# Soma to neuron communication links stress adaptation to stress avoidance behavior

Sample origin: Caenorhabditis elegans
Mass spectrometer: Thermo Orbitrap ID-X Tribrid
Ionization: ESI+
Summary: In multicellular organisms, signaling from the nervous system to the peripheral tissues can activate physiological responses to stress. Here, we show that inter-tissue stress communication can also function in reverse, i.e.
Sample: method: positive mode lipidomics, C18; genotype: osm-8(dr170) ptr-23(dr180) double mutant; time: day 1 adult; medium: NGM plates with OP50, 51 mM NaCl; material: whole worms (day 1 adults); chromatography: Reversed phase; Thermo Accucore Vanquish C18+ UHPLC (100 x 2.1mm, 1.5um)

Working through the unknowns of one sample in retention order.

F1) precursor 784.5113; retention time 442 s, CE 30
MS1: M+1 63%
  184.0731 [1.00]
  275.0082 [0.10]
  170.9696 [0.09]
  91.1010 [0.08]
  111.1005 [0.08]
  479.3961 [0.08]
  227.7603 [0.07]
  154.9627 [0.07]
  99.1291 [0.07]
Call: Tentatively the lipid PC 34:5;O2 (C42H74NO10P, [M+H]+). Estimated probability 0.63.
Assigned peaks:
- m/z 170.9696 C2H4O7P+
- m/z 184.0731 C5H15NO4P+

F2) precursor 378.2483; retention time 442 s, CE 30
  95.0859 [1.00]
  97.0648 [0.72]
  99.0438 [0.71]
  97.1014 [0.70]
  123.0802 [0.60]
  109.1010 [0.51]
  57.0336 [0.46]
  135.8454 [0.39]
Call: Tentative composition C18H36NO7+. This scan alone may not settle the call. Estimated probability 0.84. The spectrum may be mixed.
Assigned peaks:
- m/z 57.0336 C3H5O+
- m/z 95.0859 C7H11+
- m/z 97.0648 C6H9O+
- m/z 97.1014 C7H13+
- m/z 99.0438 C5H7O2+
- m/z 109.1010 C8H13+
- m/z 123.0802 C8H11O+

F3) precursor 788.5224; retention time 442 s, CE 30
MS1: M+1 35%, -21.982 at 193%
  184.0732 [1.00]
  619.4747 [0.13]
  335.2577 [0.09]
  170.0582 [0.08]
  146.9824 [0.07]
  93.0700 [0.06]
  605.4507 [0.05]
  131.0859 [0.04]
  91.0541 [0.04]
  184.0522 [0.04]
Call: Tentative composition C45H75NO8P+. Likely class: Glycerophospholipids. Estimated probability 0.89.
Assigned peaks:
- m/z 91.0541 C7H7+
- m/z 93.0700 C7H9+
- m/z 131.0859 C10H11+
- m/z 170.0582 C4H13NO4P+
- m/z 184.0732 C5H15NO4P+
- m/z 335.2577 C21H35O3+
- m/z 619.4747 C44H61NO+•

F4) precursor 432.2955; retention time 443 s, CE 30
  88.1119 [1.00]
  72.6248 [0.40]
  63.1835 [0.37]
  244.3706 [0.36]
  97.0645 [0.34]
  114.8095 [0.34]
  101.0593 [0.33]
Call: Tentative composition C22H42NO7+. Estimated probability 0.71. The spectrum may be mixed.
Assigned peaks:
- m/z 88.1119 C5H14N+
- m/z 97.0645 C6H9O+
- m/z 101.0593 C5H9O2+

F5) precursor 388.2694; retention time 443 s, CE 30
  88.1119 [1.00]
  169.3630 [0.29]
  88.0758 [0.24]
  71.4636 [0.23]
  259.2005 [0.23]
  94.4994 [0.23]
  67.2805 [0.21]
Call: Tentative composition C20H38NO6+. This scan alone may not settle the call. Estimated probability 0.88. The spectrum may be mixed.
Assigned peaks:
- m/z 88.0758 C4H10NO+
- m/z 88.1119 C5H14N+

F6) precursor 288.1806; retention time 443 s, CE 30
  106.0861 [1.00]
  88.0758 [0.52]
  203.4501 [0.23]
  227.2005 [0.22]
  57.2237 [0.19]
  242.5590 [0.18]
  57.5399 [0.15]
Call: Composition C14H26NO5+; not identified further. This scan alone may not settle the call. Estimated probability 0.96. The spectrum may be mixed.
Assigned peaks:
- m/z 88.0758 C4H10NO+
- m/z 106.0861 C4H12NO2+

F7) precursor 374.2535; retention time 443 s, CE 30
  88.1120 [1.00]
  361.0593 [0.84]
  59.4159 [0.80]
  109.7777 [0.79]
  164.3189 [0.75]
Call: Tentative composition C19H36NO6+. This scan alone may not settle the call. Much of the strong signal is not assigned to this ion. The spectrum may be mixed.

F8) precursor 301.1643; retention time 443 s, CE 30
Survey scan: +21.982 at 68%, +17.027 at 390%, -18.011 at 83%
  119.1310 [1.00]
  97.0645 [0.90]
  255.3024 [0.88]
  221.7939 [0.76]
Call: Tentative composition C15H25O6+. This ion alone may not settle the call. Much of the strong signal is not assigned to this ion.

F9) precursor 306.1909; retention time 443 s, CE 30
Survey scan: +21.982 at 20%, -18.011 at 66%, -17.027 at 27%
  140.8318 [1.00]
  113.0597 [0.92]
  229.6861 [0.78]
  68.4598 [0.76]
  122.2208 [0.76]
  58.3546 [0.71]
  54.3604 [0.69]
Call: Tentative composition C14H28NO6+. This scan alone may not settle the call. Much of the strong signal is not assigned to this ion.

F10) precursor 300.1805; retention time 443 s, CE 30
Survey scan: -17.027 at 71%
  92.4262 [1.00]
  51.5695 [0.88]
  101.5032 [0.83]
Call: Tentative composition C15H26NO5+. This scan alone may not settle the call. Much of the strong signal is not assigned to this ion.

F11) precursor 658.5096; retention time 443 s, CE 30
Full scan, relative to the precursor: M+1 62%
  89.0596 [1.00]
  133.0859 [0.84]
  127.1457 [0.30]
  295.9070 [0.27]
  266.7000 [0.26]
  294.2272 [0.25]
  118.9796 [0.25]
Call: Tentative composition C33H72NO11+. Estimated probability 0.81.
Assigned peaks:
- m/z 89.0596 C4H9O2+
- m/z 133.0859 C6H13O3+
- m/z 294.2272 C14H32NO5+

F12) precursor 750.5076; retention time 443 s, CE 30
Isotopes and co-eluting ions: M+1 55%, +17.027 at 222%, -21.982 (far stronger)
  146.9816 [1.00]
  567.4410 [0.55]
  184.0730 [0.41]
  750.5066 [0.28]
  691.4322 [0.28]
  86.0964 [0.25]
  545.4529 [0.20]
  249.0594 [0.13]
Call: Likely formula C40H74NO8P ([M+Na]+, ion C40H74NNaO8P+). Likely class: Glycerophospholipids. Estimated probability 0.79.
Assigned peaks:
- m/z 86.0964 C5H12N+
- m/z 146.9816 C2H5NaO4P+
- m/z 545.4529 C33H62NaO4+
- m/z 567.4410 C37H59O4+
- m/z 750.5066 C40H74NNaO8P+ (precursor)

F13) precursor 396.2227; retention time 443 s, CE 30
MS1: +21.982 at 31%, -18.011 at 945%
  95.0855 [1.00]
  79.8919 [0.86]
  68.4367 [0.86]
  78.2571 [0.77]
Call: Composition C17H34NO9+; not identified further. This ion alone may not settle the call. Much of the strong signal is not assigned to this ion.

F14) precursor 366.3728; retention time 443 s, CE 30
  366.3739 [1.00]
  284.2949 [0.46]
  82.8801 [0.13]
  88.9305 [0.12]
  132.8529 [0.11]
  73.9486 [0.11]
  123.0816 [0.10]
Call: Composition C24H48NO+; not identified further. This scan alone may not settle the call. The spectrum may be mixed.

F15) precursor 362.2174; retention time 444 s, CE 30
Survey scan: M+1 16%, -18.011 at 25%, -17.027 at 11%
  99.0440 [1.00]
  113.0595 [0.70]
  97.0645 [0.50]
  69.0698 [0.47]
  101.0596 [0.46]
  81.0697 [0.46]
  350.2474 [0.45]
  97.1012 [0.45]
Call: Composition C17H32NO7+; not identified further. This scan alone may not settle the call. Estimated probability 0.95.
Assigned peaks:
- m/z 69.0698 C5H9+
- m/z 81.0697 C6H9+
- m/z 97.0645 C6H9O+
- m/z 97.1012 C7H13+
- m/z 99.0440 C5H7O2+
- m/z 101.0596 C5H9O2+
- m/z 113.0595 C6H9O2+

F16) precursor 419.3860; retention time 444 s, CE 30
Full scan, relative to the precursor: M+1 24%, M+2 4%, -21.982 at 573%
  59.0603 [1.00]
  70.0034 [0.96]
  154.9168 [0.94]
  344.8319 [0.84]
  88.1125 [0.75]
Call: Composition C26H52NaO2+; not identified further. This ion alone may not settle the call. Much of the strong signal is not assigned to this ion.

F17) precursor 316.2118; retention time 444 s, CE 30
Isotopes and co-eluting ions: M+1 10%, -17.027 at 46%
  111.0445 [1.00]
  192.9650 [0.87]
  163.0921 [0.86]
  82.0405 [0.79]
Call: Tentative composition C16H30NO5+. This scan alone may not settle the call. Estimated probability 0.81.
Assigned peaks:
- m/z 111.0445 C6H7O2+

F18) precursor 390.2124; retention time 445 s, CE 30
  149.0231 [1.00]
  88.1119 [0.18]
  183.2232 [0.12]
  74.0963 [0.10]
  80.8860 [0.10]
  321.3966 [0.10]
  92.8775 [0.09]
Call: Tentative composition C18H32NO8+. This spectrum alone may not be enough to confirm it. Estimated probability 0.68. The spectrum may be mixed.
Assigned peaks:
- m/z 149.0231 C8H5O3+

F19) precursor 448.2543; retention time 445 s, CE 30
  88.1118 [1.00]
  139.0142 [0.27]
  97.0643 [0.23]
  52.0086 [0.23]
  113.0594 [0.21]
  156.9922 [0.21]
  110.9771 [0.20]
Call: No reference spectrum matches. Formula: undetermined. Low-mass fragments fit 113.0594 C6H9O2+, 97.0643 C6H9O+, 88.1118 C5H14N+. The spectrum may be mixed.

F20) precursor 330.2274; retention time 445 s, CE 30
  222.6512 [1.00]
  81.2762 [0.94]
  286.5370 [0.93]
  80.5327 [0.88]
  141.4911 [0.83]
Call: Tentative composition C17H32NO5+. This scan alone may not settle the call. Much of the strong signal is not assigned to this ion. The spectrum may be mixed.

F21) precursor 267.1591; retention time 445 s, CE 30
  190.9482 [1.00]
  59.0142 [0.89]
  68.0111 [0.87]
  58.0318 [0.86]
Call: Composition C15H23O4+; not identified further. This scan alone may not settle the call. The spectrum may be mixed.

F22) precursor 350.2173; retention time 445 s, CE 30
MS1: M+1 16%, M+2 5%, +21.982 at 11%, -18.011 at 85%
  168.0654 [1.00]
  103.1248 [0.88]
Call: Tentative composition C16H32NO7+. This ion alone may not settle the call. Estimated probability 0.87.
Assigned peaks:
- m/z 168.0654 C8H10NO3+

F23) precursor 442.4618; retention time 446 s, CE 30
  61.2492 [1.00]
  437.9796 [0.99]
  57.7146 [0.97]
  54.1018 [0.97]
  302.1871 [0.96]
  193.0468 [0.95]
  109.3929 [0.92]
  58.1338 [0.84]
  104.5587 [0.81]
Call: Tentative composition C28H60NO2+. Much of the strong signal is not assigned to this ion. The spectrum may be mixed.

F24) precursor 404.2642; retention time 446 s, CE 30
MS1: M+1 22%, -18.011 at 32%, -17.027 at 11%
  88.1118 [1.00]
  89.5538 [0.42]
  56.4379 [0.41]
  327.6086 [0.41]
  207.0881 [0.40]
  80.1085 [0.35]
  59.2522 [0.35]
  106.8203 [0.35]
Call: Tentative composition C20H38NO7+. This ion alone may not settle the call. Much of the strong signal is not assigned to this ion.

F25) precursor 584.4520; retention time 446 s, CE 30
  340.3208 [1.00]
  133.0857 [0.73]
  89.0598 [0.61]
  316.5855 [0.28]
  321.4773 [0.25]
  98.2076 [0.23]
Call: Tentatively the lipid HexCer 27:1;O2 (C33H63NO8, [M+H-H2O]+). This scan alone may not settle the call. Estimated probability 0.52. The spectrum may be mixed.
Assigned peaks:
- m/z 340.3208 C21H42NO2+

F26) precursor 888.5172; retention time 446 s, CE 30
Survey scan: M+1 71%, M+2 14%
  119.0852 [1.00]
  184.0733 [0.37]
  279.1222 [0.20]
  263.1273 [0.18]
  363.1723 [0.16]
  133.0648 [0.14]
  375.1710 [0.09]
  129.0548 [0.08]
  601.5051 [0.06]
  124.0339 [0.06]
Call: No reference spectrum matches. Formula: undetermined. Low-mass fragments fit 129.0548 C6H9O3+, 119.0852 C9H11+.

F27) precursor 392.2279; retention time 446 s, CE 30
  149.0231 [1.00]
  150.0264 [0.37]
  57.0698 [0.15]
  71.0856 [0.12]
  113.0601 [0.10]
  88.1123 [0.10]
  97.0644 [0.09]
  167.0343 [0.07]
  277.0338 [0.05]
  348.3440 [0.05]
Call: Tentative composition C18H34NO8+. This spectrum alone may not be enough to confirm it. Estimated probability 0.73. The spectrum may be mixed.
Assigned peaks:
- m/z 57.0698 C4H9+
- m/z 71.0856 C5H11+
- m/z 97.0644 C6H9O+
- m/z 113.0601 C6H9O2+
- m/z 149.0231 C8H5O3+
- m/z 167.0343 C8H7O4+

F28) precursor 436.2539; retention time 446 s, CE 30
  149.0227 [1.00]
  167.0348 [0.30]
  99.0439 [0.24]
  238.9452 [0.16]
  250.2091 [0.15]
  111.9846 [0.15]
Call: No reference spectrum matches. Formula: undetermined. Low-mass fragments fit 149.0227 C8H5O3+, 99.0439 C5H7O2+. Commonly read as 149.0227 (phthalate), though other structures fit. The spectrum may be mixed.

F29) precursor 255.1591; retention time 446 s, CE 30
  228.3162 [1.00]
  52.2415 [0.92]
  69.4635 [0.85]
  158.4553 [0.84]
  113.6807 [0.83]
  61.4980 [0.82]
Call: Tentative composition C14H23O4+. This scan alone may not settle the call. Much of the strong signal is not assigned to this ion. The spectrum may be mixed.

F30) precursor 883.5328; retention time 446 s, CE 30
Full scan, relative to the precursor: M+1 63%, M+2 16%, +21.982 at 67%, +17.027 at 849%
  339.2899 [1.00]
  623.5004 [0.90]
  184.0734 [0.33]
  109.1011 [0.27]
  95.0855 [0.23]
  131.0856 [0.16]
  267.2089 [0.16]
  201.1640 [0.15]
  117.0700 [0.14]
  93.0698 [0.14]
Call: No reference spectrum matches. Formula: undetermined. Low-mass fragments fit 131.0856 C10H11+, 117.0700 C9H9+, 109.1011 C8H13+, 95.0855 C7H11+, 93.0698 C7H9+.
